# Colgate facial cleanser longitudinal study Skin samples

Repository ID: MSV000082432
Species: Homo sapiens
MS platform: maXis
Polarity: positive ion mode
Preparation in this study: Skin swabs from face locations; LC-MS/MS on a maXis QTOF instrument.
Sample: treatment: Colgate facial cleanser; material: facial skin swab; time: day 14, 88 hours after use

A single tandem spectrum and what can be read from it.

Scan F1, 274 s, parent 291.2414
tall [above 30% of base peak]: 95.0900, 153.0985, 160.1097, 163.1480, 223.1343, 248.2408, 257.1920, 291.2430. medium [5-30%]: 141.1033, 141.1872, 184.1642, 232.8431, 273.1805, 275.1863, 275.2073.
By mass alone: 163.1480 C12H19+, 141.1033 C7H13N2O+. No confident formula. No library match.
